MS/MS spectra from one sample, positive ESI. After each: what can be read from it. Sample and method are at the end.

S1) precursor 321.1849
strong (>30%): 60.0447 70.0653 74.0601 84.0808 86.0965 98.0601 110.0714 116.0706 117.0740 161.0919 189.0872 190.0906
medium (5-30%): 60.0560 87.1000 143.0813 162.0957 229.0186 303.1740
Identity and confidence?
Ion C13H26N3O6+, likely [M+H]+ of C13H25N3O6; structure open. What was isolated is the M+1 isotope of that ion. Estimated probability 0.70. Observed at 1.3 min.

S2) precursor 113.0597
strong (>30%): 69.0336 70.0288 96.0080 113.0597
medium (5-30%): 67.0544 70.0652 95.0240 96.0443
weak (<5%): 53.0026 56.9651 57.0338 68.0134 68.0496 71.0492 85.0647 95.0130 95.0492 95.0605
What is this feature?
Tentative composition C6H9O2+. May be an in-source fragment. Observed at 1.3 min.

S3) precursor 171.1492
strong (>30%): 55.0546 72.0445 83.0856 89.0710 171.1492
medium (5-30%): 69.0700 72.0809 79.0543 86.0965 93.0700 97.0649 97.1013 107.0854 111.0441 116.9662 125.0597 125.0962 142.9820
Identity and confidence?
Ion C9H19N2O+, likely [M+H]+ of C9H18N2O; structure open. Estimated probability 0.88. Observed at 1.3 min.
Possible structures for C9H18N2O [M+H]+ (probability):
3-Cyclohexyl-1,1-dimethylurea, CN(C)C(=O)NC1CCCCC1 0.22
something else 0.78
Peak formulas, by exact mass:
55.0546 C4H7+ (loss of C5H12N2O)
69.0700 C5H9+ (loss of C4H10N2O)
72.0445 C3H6NO+ (loss of C6H13N)
72.0809 C4H10N+ (loss of C5H9NO)
79.0543 C6H7+ (loss of C3H12N2O)
83.0856 C6H11+ (loss of C3H8N2O)
86.0965 C5H12N+ (loss of C4H7NO)
89.0710 C3H9N2O+ (loss of C6H10)
93.0700 C7H9+ (loss of C2H10N2O)
97.0649 C6H9O+ (loss of C3H10N2)
97.1013 C7H13+ (loss of C2H6N2O)
107.0854 C8H11+ (loss of CH8N2O)
125.0962 C8H13O+ (loss of CH6N2)
171.1492 C9H19N2O+ (precursor)

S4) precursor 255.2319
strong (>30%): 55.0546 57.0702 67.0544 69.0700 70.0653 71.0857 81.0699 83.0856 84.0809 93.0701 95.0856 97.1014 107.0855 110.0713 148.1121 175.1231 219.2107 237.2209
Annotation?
Neutral losses: H2O to 237.2209, 2 H2O to 219.2107. Low-mass fragments fit 97.1014 C7H13+, 95.0856 C7H11+, 83.0856 C6H11+, 81.0699 C6H9+, 71.0857 C5H11+, 69.0700 C5H9+, 67.0544 C5H7+, 57.0702 C4H9+, 55.0546 C4H7+. Observed at 1.3 min.

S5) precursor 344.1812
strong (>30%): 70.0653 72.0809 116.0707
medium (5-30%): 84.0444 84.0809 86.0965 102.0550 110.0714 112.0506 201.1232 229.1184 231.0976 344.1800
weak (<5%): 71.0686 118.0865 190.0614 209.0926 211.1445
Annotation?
Tentatively Glu-Val-Pro, CC(C)C(NC(=O)C(N)CCC(=O)O)C(=O)N1CCCC1C(=O)O or a related isomer (C15H25N3O6, [M+H]+). Class: Carboxylic acids and derivatives. Estimated probability 0.56. Observed at 1.4 min.
Possible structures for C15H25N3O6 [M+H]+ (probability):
Glu-Val-Pro, CC(C)C(NC(=O)C(N)CCC(=O)O)C(=O)N1CCCC1C(=O)O 0.56
Val-Glu-Pro, CC(C)C(N)C(=O)NC(CCC(=O)O)C(=O)N1CCCC1C(=O)O 0.04
Pro-Glu-Val, CC(C)C(NC(=O)C(CCC(=O)O)NC(=O)C1CCCN1)C(=O)O 0.04
something else 0.36
Peak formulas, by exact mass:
70.0653 C4H8N+
72.0809 C4H10N+
84.0444 C4H6NO+
84.0809 C5H10N+
86.0965 C5H12N+
102.0550 C4H8NO2+
110.0714 C5H8N3+
112.0506 C4H6N3O+
116.0707 C5H10NO2+
201.1232 C9H17N2O3+ (loss of C6H9NO3)
209.0926 C10H13N2O3+ (loss of C5H13NO3)
229.1184 C10H17N2O4+ (loss of C5H9NO2)
231.0976 C9H15N2O5+ (loss of C6H11NO)
344.1800 C15H26N3O6+ (precursor)

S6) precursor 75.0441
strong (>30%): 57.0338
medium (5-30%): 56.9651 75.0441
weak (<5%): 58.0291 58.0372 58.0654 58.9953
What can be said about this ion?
Ion C3H7O2+, likely [M+H]+ of C3H6O2; structure open. Estimated probability 0.98. Observed at 1.4 min.
Possible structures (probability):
propionate, CCC(=O)O as [M+H]+ 0.21
Reuterin, O=CCCO as [M+H]+ 0.13
Hydroxyacetone, CC(=O)CO as [M+H]+ 0.11
Glycerol, OCC(O)CO as [M+H-H2O]+ 0.05
something else 0.50
Peak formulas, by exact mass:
57.0338 C3H5O+ (loss of H2O)
75.0441 C3H7O2+ (precursor)

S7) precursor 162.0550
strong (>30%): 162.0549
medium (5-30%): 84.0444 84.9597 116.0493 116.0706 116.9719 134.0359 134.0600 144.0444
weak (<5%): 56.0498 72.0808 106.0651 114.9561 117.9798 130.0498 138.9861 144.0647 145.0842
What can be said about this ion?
Composition C9H8NO2+; not identified further. Observed at 1.4 min.

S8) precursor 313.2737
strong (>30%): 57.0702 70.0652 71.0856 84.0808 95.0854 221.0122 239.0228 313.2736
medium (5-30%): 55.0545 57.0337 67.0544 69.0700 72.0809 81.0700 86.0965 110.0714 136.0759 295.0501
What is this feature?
Low-mass fragments fit 110.0714 C5H8N3+, 95.0854 C7H11+, 86.0965 C5H12N+, 84.0808 C5H10N+, 81.0700 C6H9+, 72.0809 C4H10N+, 71.0856 C5H11+, 70.0652 C4H8N+, 69.0700 C5H9+, 67.0544 C5H7+, 57.0702 C4H9+, 57.0337 C3H5O+, 55.0545 C4H7+. Observed at 1.4 min.

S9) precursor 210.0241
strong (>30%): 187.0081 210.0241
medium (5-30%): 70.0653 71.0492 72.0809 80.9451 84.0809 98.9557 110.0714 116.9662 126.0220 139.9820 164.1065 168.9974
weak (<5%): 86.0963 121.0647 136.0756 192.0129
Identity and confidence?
No confident match or formula. Observed at 1.4 min.

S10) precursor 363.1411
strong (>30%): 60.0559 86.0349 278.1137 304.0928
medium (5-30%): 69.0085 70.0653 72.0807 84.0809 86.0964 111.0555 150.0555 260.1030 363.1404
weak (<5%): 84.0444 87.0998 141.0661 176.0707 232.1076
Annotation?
Candidate ion formulas, none certain: C15H19N6O5+ 0.51. Top candidate: [M+H]+ of C15H18N6O5. Assuming C15H19N6O5+: fragment formulas: 304.0928 C14H14N3O5+, 278.1137 C13H16N3O4+, 260.1030 C13H14N3O3+, 150.0555 C8H8NO2+, 141.0661 C6H9N2O2+, 111.0555 C5H7N2O+, 86.0964 C5H12N+, 84.0809 C5H10N+, 84.0444 C4H6NO+, 72.0807 C4H10N+, 70.0653 C4H8N+, 69.0085 C2HN2O+. Observed at 1.4 min.

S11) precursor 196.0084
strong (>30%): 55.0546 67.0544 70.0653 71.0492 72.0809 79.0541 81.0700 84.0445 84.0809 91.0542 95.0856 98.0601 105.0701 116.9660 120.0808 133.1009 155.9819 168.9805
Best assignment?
Likely inorganic or metal-containing ion. This scan alone may not settle the call. Estimated probability 0.78. Observed at 1.4 min.

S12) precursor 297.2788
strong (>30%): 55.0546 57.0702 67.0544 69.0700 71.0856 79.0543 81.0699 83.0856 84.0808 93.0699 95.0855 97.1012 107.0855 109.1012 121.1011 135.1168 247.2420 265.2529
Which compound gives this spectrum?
Neutral losses: CH4O to 265.2529. Low-mass fragments fit 109.1012 C8H13+, 97.1012 C7H13+, 95.0855 C7H11+, 93.0699 C7H9+, 84.0808 C5H10N+, 83.0856 C6H11+, 81.0699 C6H9+, 79.0543 C6H7+, 71.0856 C5H11+, 69.0700 C5H9+, 67.0544 C5H7+, 57.0702 C4H9+, 55.0546 C4H7+. Observed at 1.5 min.

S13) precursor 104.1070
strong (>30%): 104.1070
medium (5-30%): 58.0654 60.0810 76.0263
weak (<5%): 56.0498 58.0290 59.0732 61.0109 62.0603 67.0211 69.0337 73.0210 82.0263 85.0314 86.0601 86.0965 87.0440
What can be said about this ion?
Likely Choline, C[N+](C)(C)CCO (C5H14NO, [M]+). Class: Organonitrogen compounds. Estimated probability 0.76. Observed at 1.5 min.
Possible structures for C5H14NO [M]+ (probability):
Choline, C[N+](C)(C)CCO 0.76
something else 0.24
Peak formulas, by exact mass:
58.0654 C3H8N+ dimethyliminium
60.0810 C3H10N+ protonated trimethylamine
86.0965 C5H12N+ (loss of H2O)
104.1070 C5H14NO+ (precursor)

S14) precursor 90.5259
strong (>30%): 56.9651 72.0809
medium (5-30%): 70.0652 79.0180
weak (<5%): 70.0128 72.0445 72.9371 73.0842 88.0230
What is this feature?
Not annotated. Observed at 1.5 min.

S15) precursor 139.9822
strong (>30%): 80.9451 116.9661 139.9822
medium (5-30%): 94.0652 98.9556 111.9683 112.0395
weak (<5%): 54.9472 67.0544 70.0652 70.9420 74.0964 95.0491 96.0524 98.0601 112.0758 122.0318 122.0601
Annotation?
Likely inorganic or metal-containing ion. Estimated probability 0.80. Observed at 1.5 min.

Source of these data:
Organism or sample type: Mus musculus
MS platform: Q Exactive
Sample: method: reverse phase C8, positive ESI, Q Exactive Plus, ddMS2; time: 89 days post infection; material: colon contents; treatment: Trypanosoma cruzi infection
Study: Mice GIMap Large-Intestine Positive
